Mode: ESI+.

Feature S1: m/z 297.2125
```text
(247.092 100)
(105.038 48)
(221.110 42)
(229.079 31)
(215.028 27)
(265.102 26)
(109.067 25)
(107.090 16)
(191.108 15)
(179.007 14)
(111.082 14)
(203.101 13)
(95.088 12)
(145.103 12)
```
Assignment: Low-mass fragments fit 95.088 C7H11+. RT 254 s.

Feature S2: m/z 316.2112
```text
(149.060 100) "C9H9O2+"
(105.034 56) "C7H5O+"
(216.123 56) "C10H18NO4+"
(159.066 28) "C7H11O4+"
(316.210 15) "precursor"
(150.062 10)
(115.040 9) "C5H7O3+"
(176.092 8) "C7H14NO4+"
(102.090 8) "C5H12NO+"
(106.037 6)
(123.118 6) "C9H15+"
(217.126 6)
(99.045 6) "C5H7O2+"
(85.066 4) "C5H9O+"
```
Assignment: [M+H]+ of C16H29NO5; a weak lead is COC(=O)CCC(=O)OCCN1C(C)(C)CC(O)CC1(C)C or something close to it. (p = 0.52). RT 85 s.
Chance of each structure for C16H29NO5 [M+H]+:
  COC(=O)CCC(=O)OCCN1C(C)(C)CC(O)CC1(C)C: 0.41
  C=C(CC(=O)OC)OOCCN1C(C)(C)CC(O)CC1(C)C: 0.07
  COC(=O)CCC(=O)OCCN1C(C)(C)CCC(O)C1(C)C: 0.05
  other: 0.47

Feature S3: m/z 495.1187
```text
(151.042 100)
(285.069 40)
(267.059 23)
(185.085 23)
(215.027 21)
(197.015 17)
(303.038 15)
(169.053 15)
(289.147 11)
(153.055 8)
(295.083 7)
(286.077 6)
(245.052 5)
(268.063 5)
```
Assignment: Formula candidates: C20H23N4O9S+ (100% of fragment height). RT 226 s.

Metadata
Organism: Homo sapiens
Instrument: maXis
Preparation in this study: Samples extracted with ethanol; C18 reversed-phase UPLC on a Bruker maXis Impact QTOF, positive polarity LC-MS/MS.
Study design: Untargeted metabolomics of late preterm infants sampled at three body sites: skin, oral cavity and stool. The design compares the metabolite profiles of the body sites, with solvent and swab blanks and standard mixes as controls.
Material: oral cavity swab
Method: C18 RP-UPLC maXis Impact positive mode
Clinical group: healthy late preterm infant
Tags: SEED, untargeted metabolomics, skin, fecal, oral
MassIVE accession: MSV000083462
